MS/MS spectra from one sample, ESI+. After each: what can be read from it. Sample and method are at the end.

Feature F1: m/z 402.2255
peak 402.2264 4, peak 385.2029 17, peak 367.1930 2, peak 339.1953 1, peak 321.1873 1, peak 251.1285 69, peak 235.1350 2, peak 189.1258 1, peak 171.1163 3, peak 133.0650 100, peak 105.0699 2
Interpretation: Fragments: 385.2029 C23H29O5+, 251.1285 C14H19O4+, 133.0650 C9H9O+. Tentative composition C23H32NO5+. It comes off at 59 s.

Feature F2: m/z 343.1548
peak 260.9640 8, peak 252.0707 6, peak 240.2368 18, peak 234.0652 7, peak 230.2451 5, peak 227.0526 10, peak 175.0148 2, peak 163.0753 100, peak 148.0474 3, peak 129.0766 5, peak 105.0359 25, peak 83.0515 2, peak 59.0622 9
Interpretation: [M+H]+ of C20H22O5; best candidate, uncertain: Di(propylene glycol) dibenzoate, CC(COCC(C)OC(=O)c1ccccc1)OC(=O)c1ccccc1. A better scan would help confirm this. It comes off at 61 s.
Possible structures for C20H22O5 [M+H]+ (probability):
  Di(propylene glycol) dibenzoate, CC(COCC(C)OC(=O)c1ccccc1)OC(=O)c1ccccc1, p=0.64
  2-(2-benzoyloxypropoxy)propyl benzoate, CC(COC(=O)c1ccccc1)OCC(C)OC(=O)c1ccccc1, p=0.04
  3-(3-benzoyloxypropoxy)propyl benzoate, O=C(OCCCOCCCOC(=O)c1ccccc1)c1ccccc1, p=0.03
  other, p=0.29

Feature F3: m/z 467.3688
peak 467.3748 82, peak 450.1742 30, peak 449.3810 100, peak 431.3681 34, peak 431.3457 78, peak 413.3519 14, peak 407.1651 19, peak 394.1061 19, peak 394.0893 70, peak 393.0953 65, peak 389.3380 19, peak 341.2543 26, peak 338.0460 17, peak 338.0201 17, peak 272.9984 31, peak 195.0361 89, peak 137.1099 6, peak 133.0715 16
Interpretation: Tentative composition C28H51O5+. A better scan would help confirm this. Some main peaks are unassigned, so the spectrum may be mixed. It comes off at 62 s.

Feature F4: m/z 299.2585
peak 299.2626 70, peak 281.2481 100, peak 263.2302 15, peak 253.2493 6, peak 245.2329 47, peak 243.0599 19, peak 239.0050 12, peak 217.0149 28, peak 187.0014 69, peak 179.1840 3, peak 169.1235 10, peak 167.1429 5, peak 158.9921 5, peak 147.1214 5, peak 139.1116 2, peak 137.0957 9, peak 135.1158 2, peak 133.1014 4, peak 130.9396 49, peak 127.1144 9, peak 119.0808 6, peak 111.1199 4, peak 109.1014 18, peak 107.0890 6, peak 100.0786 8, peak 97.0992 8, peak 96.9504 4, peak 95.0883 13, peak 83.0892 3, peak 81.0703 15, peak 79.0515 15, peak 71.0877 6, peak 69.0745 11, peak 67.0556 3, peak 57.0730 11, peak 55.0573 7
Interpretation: Mass differences fit H2O to 281.2481. Small ions: 109.1014 C8H13+, 81.0703 C6H9+. No confident formula. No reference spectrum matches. It comes off at 66 s.

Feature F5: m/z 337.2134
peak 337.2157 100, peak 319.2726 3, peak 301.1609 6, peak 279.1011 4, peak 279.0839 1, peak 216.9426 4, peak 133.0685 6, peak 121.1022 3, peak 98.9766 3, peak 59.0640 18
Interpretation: Tentative composition C18H34KO3+. This ion alone may not settle the call. It comes off at 66 s.

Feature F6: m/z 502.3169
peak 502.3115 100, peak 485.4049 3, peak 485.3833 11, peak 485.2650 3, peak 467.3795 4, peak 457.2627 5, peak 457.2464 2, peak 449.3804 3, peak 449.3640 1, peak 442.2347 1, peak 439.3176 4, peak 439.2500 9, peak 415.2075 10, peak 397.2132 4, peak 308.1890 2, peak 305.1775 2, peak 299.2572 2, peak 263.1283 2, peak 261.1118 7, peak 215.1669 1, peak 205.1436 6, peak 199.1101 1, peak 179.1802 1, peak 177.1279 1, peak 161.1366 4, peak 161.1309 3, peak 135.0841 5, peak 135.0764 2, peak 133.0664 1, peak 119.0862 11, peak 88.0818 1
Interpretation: Mass differences fit C2H7N to 457.2627. Small ions: 119.0862 C9H11+. No confident formula. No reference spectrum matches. It comes off at 67 s.

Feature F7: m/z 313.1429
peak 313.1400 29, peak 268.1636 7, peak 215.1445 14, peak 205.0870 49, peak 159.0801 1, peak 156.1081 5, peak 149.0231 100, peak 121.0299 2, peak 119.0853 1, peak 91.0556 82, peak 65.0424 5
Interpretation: Fragments: 215.1445 C15H19O+, 205.0870 C12H13O3+, 149.0231 C8H5O3+, 91.0556 C7H7+. Likely Benzyl butyl phthalate, CCCCOC(=O)c1ccccc1C(=O)OCc1ccccc1 or a close isomer (C19H20O4, [M+H]+). It comes off at 69 s.
Possible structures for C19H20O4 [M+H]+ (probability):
  Benzyl butyl phthalate, CCCCOC(=O)c1ccccc1C(=O)OCc1ccccc1, p=0.47
  other, p=0.53

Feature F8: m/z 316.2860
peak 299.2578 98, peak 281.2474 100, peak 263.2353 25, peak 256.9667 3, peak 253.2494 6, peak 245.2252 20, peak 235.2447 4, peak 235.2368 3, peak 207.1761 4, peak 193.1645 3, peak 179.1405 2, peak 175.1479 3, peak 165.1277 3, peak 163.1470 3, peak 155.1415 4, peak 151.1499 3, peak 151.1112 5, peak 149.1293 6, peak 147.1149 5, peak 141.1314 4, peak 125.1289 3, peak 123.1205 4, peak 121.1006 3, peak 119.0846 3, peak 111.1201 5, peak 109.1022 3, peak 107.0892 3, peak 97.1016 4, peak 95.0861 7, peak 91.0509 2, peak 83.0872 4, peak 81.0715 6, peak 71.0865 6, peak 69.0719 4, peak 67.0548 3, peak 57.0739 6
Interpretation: Candidate ion formulas, none certain: C18H38NO3+ 0.65. Assuming C18H38NO3+: main product ions: 299.2578 C18H35O3+, 281.2474 C18H33O2+, 95.0861 C7H11+. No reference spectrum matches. It comes off at 69 s.

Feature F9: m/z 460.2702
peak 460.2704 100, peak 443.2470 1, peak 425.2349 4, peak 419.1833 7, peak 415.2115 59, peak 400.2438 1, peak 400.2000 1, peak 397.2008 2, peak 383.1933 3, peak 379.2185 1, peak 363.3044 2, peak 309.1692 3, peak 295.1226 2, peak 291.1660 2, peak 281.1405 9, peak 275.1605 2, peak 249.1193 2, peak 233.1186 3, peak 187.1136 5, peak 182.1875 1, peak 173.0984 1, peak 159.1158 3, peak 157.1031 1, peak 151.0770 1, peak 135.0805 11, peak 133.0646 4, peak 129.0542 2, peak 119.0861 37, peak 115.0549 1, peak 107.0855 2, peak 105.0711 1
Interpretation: Peaks explained: 425.2349 C26H33O5+, 415.2115 C24H31O6+, 281.1405 C15H21O5+, 187.1136 C13H15O+, 135.0805 C9H11O+, 119.0861 C9H11+. Tentative composition C26H38NO6+. It comes off at 70 s.

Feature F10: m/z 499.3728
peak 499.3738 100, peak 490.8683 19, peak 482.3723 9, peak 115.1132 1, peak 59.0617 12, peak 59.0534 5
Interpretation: Small ions: 115.1132 C7H15O+, 59.0617 C2H7N2+. No confident formula. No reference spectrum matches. It comes off at 70 s.

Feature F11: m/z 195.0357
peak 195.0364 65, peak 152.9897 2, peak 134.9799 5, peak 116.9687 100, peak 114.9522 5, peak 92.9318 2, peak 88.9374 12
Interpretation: Likely inorganic or metal-containing ion. It comes off at 71 s.

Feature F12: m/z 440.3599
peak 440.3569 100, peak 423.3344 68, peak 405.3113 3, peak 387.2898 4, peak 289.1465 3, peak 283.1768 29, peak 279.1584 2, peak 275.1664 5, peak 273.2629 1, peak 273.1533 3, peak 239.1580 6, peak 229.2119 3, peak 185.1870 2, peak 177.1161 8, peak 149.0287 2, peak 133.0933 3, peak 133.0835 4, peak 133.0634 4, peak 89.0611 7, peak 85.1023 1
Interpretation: Mass differences fit NH3 to 423.3344. Ion C22H50NO7+, likely [M+NH4]+ of C22H46O7; structure open. A better scan would help confirm this. It comes off at 72 s.
Possible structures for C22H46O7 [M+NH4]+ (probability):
  CCCCCCCCCCOCCOCCOCCOCCOCCOCCO, p=0.34
  CCCCCCCCC(C)OCCOCCOCCOCCOCCOCCO (in silico), p=0.04
  CCCCCC(CCC)COCCOCCOCCOCCOCCOCCO, p=0.04
  other, p=0.58

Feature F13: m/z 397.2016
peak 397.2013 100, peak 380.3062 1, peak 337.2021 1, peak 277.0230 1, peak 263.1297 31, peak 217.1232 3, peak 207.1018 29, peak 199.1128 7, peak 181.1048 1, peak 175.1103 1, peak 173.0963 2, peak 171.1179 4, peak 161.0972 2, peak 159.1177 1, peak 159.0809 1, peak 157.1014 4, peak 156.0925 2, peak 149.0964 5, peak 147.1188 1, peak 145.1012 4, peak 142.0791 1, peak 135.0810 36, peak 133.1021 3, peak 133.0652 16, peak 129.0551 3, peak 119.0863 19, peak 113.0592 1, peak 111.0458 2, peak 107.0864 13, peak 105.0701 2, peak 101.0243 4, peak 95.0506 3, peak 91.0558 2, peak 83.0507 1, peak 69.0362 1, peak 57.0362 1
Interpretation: Fragment formulas: 263.1297 C15H19O4+, 207.1018 C12H15O3+, 135.0810 C9H11O+, 133.0652 C9H9O+, 119.0863 C9H11+, 107.0864 C8H11+. Tentative composition C24H29O5+. It comes off at 74 s.
Possible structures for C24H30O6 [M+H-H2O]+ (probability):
  Dimethyldibenzylidene sorbitol, Cc1ccc(C2OC3COC(c4ccc(C)c(C)c4)OC3C(C(O)CO)O2)cc1C, p=0.10
  Cc1cc(C)cc(C2OC3COC(c4cc(C)cc(C)c4)OC3C(C(O)CO)O2)c1, p=0.03
  other, p=0.87

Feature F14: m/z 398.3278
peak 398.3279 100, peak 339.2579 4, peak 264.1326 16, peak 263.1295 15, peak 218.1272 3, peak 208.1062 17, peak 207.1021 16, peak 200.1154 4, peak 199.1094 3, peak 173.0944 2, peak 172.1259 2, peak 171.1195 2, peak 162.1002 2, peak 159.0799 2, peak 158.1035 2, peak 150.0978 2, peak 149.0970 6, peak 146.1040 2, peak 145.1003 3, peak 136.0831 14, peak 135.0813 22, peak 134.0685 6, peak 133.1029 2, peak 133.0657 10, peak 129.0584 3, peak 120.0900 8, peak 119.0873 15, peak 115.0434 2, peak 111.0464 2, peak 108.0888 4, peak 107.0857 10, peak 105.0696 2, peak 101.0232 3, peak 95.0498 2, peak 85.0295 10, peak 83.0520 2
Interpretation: Mass differences fit C3H9N to 339.2579. Tentative composition C23H44NO4+. It comes off at 74 s.

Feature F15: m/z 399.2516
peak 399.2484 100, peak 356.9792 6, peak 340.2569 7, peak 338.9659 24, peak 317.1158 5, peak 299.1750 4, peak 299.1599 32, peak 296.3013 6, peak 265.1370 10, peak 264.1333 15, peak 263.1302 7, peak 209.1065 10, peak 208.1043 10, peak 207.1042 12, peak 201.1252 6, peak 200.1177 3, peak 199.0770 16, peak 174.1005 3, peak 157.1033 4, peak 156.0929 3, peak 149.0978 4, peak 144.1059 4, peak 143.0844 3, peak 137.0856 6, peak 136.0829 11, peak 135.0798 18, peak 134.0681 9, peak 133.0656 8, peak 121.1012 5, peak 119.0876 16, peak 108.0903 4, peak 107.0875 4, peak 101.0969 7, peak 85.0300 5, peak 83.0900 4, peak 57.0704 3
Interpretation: Small ions: 149.0978 C10H13O+, 121.1012 C9H13+, 57.0704 C4H9+. No confident formula. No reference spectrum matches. It comes off at 74 s.

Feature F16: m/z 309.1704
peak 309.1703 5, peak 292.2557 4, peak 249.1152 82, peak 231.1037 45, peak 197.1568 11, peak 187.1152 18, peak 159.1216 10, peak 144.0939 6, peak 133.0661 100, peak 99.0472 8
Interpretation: Ion C17H25O5+, likely [M+H]+ of C17H24O5; structure open. A better scan would help confirm this. It comes off at 81 s.

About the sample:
Method: positive mode
Run type: pooled QC
Dataset: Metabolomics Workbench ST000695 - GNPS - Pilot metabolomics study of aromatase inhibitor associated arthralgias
